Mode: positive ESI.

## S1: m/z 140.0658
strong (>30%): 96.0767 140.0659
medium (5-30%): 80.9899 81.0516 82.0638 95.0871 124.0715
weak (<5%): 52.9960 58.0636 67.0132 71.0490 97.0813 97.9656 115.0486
Losses from the precursor: CO2 to 96.0767. Small ions: 58.0636 C3H8N+. Formula: undetermined. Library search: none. RT = 1.5 min

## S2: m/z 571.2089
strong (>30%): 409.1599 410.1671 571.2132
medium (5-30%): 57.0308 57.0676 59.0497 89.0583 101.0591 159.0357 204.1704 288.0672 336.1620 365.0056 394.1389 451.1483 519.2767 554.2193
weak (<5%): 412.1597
Losses from the precursor: C6H10O5 to 409.1599. Small ions: 89.0583 C4H9O2+, 59.0497 C3H7O+. Formula: undetermined. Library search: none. RT = 1.7 min

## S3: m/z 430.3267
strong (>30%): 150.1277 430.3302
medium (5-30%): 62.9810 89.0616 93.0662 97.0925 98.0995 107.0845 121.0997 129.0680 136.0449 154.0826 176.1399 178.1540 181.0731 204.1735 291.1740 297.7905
Best ion formula, uncertain: C27H44NO3+. A better scan would help confirm this. RT = 1.7 min

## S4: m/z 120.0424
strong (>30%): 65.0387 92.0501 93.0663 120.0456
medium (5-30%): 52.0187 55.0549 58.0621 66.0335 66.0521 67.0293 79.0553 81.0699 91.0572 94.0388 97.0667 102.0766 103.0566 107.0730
Small ions: 67.0293 C3H3N2+, 65.0387 C5H5+, 55.0549 C4H7+, 52.0187 C3H2N+. Formula: undetermined. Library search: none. RT = 1.7 min

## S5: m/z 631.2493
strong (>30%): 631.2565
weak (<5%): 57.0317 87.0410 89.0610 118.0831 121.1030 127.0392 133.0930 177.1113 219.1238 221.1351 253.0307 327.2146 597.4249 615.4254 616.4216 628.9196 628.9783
The ion is C27H44NaO15+. A better scan would help confirm this. RT = 1.7 min

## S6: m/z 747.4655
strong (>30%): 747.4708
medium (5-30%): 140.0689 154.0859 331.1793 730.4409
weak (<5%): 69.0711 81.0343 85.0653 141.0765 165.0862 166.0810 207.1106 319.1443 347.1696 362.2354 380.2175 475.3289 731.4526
Losses from the precursor: NH3 to 730.4409. Small ions: 69.0711 C5H9+. Formula candidates: C43H63N4O7+ (96% of fragment height). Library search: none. RT = 1.8 min

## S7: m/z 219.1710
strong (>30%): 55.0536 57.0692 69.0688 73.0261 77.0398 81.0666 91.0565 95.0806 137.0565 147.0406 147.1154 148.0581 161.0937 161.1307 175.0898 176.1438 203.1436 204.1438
Small ions: 69.0688 C5H9+, 57.0692 C4H9+, 55.0536 C4H7+. Formula: undetermined. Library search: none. RT = 1.8 min

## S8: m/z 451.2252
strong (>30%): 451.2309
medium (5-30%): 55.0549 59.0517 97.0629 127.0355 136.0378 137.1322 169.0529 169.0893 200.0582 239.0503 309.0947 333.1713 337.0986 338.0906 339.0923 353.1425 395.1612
Losses from the precursor: C4H8 to 395.1612. Best ion formula, uncertain: C22H36NaO8+. This ion alone may not settle the call. RT = 1.8 min

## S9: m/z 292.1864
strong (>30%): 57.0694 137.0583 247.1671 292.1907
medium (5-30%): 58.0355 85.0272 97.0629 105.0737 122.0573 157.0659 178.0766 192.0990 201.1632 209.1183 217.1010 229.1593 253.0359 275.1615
Losses from the precursor: NH3 to 275.1615, CH3NO to 247.1671. Best ion formula, uncertain: C15H27NNaO3+. Estimated probability 0.66. RT = 1.8 min.
Chance of each structure for C15H27NO3 [M+Na]+: N-[(Ethoxycarbonyl)methyl)-p-menthane-3-carboxamide, CCOC(=O)CNC(=O)C1CC(C)CCC1C(C)C: 0.46; not listed: 0.54

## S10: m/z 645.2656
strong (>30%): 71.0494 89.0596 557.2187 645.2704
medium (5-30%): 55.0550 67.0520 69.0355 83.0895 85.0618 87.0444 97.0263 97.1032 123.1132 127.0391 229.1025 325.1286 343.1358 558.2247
Small ions: 89.0596 C4H9O2+, 87.0444 C4H7O2+, 55.0550 C4H7+. Possible markers: 89.0596 (polyethylene glycol unit). Formula: undetermined. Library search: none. RT = 1.8 min

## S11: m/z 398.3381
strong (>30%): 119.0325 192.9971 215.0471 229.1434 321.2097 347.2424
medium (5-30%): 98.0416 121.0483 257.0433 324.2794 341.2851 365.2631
The ion is C27H44NO+. A better scan would help confirm this. RT = 1.9 min

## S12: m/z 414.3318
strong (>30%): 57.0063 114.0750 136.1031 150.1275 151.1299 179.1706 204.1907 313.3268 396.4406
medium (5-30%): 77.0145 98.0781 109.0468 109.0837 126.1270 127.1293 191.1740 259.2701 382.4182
Best ion formula, uncertain: C27H44NO2+. A better scan would help confirm this. Some main peaks are unassigned, so the spectrum may be mixed. RT = 2.0 min

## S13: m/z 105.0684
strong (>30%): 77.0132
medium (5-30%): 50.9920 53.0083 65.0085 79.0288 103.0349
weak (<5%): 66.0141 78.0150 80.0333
The ion is C8H9+. A better scan would help confirm this. Some main peaks are unassigned, so the spectrum may be mixed. RT = 2.0 min

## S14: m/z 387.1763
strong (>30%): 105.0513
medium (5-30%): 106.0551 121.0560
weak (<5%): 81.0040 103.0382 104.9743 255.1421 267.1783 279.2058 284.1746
Best ion formula, uncertain: C22H27O6+. A better scan would help confirm this. Some main peaks are unassigned, so the spectrum may be mixed. RT = 2.0 min

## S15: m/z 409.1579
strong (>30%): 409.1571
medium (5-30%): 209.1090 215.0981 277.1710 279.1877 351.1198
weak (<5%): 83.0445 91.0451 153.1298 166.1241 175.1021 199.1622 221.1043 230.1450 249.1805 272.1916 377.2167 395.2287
Best ion formula, uncertain: C22H26NaO6+. A better scan would help confirm this. RT = 2.0 min

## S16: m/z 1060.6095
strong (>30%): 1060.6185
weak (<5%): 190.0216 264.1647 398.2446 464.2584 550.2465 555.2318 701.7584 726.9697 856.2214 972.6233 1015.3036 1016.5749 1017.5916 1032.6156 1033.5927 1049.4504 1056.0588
Losses from the precursor: HCN to 1033.5927, CO to 1032.6156. Formula: undetermined. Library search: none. RT = 2.1 min

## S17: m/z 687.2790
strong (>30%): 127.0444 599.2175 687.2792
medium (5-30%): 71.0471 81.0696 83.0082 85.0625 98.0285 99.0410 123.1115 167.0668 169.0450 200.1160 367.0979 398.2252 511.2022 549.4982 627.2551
Losses from the precursor: C2H4O2 to 627.2551. Best ion formula, uncertain: C30H48NaO16+. This ion alone may not settle the call. RT = 2.1 min

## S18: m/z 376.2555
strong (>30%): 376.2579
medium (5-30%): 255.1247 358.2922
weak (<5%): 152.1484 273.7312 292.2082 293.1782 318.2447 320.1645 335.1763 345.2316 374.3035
Best ion formula, uncertain: C21H34N3O3+. A better scan would help confirm this. RT = 2.1 min

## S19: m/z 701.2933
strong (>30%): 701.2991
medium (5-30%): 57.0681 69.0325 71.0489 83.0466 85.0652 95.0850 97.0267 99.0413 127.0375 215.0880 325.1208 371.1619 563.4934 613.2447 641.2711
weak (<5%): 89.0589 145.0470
Losses from the precursor: C2H4O2 to 641.2711. Small ions: 89.0589 C4H9O2+, 57.0681 C4H9+. Possible markers: 89.0589 (polyethylene glycol unit). Formula: undetermined. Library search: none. RT = 2.1 min

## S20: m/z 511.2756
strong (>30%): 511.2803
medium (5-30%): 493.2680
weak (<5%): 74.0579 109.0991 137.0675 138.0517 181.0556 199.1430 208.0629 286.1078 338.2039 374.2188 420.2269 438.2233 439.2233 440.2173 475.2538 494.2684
Losses from the precursor: H2O to 493.2680, 2 H2O to 475.2538. Formula: undetermined. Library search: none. RT = 2.1 min

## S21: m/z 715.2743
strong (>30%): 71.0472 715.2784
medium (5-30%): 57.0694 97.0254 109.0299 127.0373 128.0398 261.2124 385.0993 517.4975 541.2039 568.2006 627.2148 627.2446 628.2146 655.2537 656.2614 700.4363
Losses from the precursor: C2H4O2 to 655.2537. Small ions: 57.0694 C4H9+. Formula: undetermined. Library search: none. RT = 2.2 min

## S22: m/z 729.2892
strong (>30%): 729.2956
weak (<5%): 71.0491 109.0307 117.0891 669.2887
Likely formula C32H50O17 ([M+Na]+, ion C32H50NaO17+). This ion alone may not settle the call. Estimated probability 0.75. RT = 2.2 min

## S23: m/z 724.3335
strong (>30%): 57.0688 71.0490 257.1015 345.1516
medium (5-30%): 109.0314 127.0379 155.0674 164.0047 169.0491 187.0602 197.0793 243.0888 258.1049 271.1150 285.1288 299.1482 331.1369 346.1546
Likely formula C32H50O17 ([M+NH4]+, ion C32H54NO17+). A better scan would help confirm this. Estimated probability 0.75. RT = 2.3 min

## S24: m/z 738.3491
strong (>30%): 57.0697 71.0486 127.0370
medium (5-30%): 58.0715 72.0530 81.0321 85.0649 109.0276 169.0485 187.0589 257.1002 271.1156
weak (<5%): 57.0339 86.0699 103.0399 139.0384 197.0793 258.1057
Small ions: 57.0697 C4H9+. Formula candidates: C33H56NO17+ (88% of fragment height); C40H52NO12+ (88% of fragment height). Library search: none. RT = 2.3 min

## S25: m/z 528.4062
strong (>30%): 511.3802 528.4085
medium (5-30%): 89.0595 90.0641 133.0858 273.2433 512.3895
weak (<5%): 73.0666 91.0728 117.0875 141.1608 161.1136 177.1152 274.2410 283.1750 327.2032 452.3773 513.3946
Losses from the precursor: NH3 to 511.3802. Likely formula C26H54O9 ([M+NH4]+, ion C26H58NO9+). Class: Organooxygen compounds. Estimated probability 0.90. RT = 2.3 min.
Chance of each structure for C26H54O9 [M+NH4]+: CCCCCCCCCCOCCOCCOCCOCCOCCOCCOCCOCCO: 0.49; CC(C)CCCCCCCOCCOCCOCCOCCOCCOCCOCCOCCO: 0.05; not listed: 0.46

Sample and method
Species: Antarctic bacteria
Mass spectrometer: Agilent QTOF
Treatment: sodium nitroprusside (SNP)
Medium: ISP4
Study: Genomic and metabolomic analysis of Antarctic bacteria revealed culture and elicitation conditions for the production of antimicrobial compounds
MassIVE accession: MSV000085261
